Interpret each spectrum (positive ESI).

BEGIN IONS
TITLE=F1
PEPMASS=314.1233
250.1079 999
136.0749 614 C8H10NO+
123.0436 473 C7H7O2+
165.0545 364 C9H9O3+
119.0483 305 C8H7O+
148.0754 285 C9H10NO+
107.0482 223 C7H7O+
147.0428 220 C9H7O2+
278.1029 206
131.0573 171
END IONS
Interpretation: Ion C14H20NO7+, likely [M+H]+ of C14H19NO7; structure open. (p = 0.97). tR 23 s.
Ranked candidates for C14H19NO7 [M+H]+: O=C(O)C(Cc1ccc(O)cc1)NCC1(O)OCC(O)C1O (in silico), p=0.14; O=C(O)C(Cc1ccc(O)cc1)NCC(=O)C(O)C(O)CO (in silico), p=0.07; something else, p=0.79

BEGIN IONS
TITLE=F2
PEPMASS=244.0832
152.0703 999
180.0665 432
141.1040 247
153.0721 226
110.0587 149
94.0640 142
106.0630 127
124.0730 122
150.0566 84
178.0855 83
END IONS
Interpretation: Precursor loses CH2O2 + H2O to 180.0665. Small ions: 152.0703 C8H10NO2+. Formula: undetermined. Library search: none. tR 37 s.

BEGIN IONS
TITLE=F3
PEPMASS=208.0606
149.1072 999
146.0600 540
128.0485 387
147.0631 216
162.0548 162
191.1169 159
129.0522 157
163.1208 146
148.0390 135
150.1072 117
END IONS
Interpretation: Tentative composition C10H10NO4+. Some main peaks are unassigned, so the spectrum may be mixed. tR 42 s.

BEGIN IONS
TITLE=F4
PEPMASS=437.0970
230.0405 999 C10H9NNaO4+
231.0441 160
282.0236 111 C11H8NO8+
191.0778 76 C8H12N2NaO2+
246.0016 67
175.0018 47
244.0758 47 C17H10NO+
190.1653 46
176.0710 45
128.0696 45 C6H10NO2+
END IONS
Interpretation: Ion C20H18N2NaO8+, likely [2M+Na]+ of C10H9NO4; structure open. Another ion of the same compound would help confirm this. (p = 0.82). tR 85 s.

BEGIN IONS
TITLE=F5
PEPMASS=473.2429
182.0964 999 C13H12N+
196.1123 758 C14H14N+
473.2425 254 C29H33N2O4+ precursor
183.0998 194
197.1158 193
210.0878 145 C11H14O4+•
159.1203 120
140.0689 119
210.1212 97
105.0662 82 C3H9N2O2+
END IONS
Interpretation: Tentative composition C29H33N2O4+. (p = 0.56). tR 280 s.
Ranked candidates for C29H32N2O4 [M+H]+: CN(CCC1CCc2c(cccc2OCC(=O)O)C1)C(=O)C(N)(c1ccccc1)c1ccccc1, p=0.04; CC(O)C(=O)Oc1cccc2c1CCC(CN(C)C(=O)CN(c1ccccc1)c1ccccc1)C2, p=0.04; CN(CCC1CCc2c(cccc2OCC(=O)O)C1)C(=O)CN(c1ccccc1)c1ccccc1, p=0.04; COC(=O)COc1cccc2c1CCC(CN(C)C(=O)CN(c1ccccc1)c1ccccc1)C2, p=0.04; something else, p=0.84

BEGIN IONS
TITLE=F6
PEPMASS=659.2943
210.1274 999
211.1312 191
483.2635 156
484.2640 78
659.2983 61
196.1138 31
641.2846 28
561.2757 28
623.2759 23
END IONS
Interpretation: Candidate ion formulas, none certain: C37H43N2O9+ (score 0.34, explains 84%). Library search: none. tR 308 s.

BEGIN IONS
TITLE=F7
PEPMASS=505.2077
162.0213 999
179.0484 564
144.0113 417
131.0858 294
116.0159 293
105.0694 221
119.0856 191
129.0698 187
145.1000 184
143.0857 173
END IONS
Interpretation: Small ions: 145.1000 C11H13+, 143.0857 C11H11+, 131.0858 C10H11+, 129.0698 C10H9+, 119.0856 C9H11+, 105.0694 C8H9+. Formula: undetermined. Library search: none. tR 348 s.

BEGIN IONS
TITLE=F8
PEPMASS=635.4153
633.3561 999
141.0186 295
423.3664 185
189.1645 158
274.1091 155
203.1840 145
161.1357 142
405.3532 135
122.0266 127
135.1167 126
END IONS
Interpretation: Small ions: 135.1167 C10H15+. Formula: undetermined. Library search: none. tR 351 s.

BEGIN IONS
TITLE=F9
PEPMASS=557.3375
210.1277 999 C15H16N+
196.1114 551 C14H14N+
557.3363 366 C35H45N2O4+ precursor
441.2507 219 C29H33N2O2+
211.1319 112
224.1477 48
515.3231 46 C33H43N2O3+
484.2075 45
497.2720 42
197.1183 39
END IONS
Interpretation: Tentative composition C35H45N2O4+. (p = 0.62). tR 408 s.
Ranked candidates for C35H45N2O4 [M]+: CC1(C)C(=CC=CC2=[N+](CCCCCC(=O)O)c3ccccc3C2(C)C)N(CCCCCC(=O)O)c2ccccc21, p=0.23; something else, p=0.77

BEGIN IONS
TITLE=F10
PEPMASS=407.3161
123.0435 999 C7H7O2+
389.3054 294 C25H41O3+
137.0586 239 C8H9O2+
265.1334 131
147.1136 101
361.3196 92
267.1505 88
335.1843 82
95.0838 80
181.0567 79
END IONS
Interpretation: Tentative composition C25H43O4+. (p = 0.87). tR 456 s.

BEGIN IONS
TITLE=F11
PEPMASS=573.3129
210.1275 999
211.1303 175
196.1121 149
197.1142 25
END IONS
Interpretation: Candidate ion formulas, none certain: C26H45N4O10+ (score 0.09, explains 93%). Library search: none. tR 469 s.

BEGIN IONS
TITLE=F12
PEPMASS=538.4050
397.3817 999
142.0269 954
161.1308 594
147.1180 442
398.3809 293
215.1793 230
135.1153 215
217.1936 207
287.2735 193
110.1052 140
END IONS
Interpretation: Formula: undetermined. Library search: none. tR 516 s.

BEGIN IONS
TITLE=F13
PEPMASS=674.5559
494.4936 999 C32H64NO2+
256.2655 188
270.2801 181
476.4770 175
513.5032 142 C36H65O+
252.2701 127
495.4980 122
242.2468 109 C15H32NO+
512.5087 108
284.2943 106 C18H38NO+
END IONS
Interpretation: Likely the lipid HexCer 32:0;O2 (C38H75NO8, [M+H]+). (p = 0.76). tR 559 s.

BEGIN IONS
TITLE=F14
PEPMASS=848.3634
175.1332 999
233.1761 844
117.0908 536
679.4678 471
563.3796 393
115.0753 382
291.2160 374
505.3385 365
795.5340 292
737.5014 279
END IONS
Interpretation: Small ions: 117.0908 C6H13O2+, 115.0753 C6H11O2+. Formula: undetermined. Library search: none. tR 584 s.

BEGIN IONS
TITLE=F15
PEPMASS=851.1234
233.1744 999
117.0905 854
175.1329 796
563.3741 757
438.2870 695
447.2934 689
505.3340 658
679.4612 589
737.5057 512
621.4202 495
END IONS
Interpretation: Small ions: 117.0905 C6H13O2+. Formula: undetermined. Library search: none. tR 594 s.

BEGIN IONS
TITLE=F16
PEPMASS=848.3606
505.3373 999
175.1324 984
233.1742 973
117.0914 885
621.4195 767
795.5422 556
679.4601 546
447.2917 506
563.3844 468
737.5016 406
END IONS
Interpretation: Formula: undetermined. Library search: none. tR 612 s.

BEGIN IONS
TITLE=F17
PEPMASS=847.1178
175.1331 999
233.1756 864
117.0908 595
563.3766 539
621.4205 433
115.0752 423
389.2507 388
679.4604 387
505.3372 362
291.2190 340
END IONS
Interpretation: Small ions: 117.0908 C6H13O2+, 115.0752 C6H11O2+. Formula: undetermined. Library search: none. tR 621 s.

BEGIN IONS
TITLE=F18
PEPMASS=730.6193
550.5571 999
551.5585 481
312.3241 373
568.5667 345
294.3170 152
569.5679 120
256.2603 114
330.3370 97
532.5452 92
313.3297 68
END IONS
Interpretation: Ion formula C42H84NO8+; adduct and structure open. tR 623 s.

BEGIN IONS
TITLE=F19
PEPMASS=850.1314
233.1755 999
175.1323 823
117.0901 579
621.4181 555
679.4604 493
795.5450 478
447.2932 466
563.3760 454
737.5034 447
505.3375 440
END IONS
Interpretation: Formula: undetermined. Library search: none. tR 651 s.

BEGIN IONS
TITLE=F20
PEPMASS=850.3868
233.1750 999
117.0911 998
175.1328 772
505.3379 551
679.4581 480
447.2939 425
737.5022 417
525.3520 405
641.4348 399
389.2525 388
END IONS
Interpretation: Small ions: 117.0911 C6H13O2+. Formula: undetermined. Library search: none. tR 656 s.

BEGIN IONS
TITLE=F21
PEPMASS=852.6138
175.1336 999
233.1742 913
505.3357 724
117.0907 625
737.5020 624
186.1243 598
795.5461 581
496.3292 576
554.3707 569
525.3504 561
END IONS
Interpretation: Small ions: 117.0907 C6H13O2+. Formula: undetermined. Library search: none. tR 667 s.

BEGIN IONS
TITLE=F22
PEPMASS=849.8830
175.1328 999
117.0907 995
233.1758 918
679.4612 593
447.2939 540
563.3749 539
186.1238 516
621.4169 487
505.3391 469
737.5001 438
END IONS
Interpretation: Small ions: 117.0907 C6H13O2+. Formula: undetermined. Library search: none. tR 688 s.

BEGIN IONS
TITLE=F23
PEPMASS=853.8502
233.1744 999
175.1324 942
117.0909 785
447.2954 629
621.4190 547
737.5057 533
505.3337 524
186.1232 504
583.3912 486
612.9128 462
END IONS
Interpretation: Small ions: 117.0909 C6H13O2+. Formula: undetermined. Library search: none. tR 701 s.

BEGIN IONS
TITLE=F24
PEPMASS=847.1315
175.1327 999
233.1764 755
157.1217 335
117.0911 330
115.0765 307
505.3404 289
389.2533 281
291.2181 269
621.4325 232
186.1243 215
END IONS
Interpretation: Small ions: 157.1217 C9H17O2+, 117.0911 C6H13O2+. Formula: undetermined. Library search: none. tR 714 s.

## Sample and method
Species: Mus musculus
Acquired on: impact
Sample: extract: methanol-water (1:1); material: caecum tissue; method: C18 RP-UHPLC, Bruker Maxis Impact, positive ESI; health: healthy
Study: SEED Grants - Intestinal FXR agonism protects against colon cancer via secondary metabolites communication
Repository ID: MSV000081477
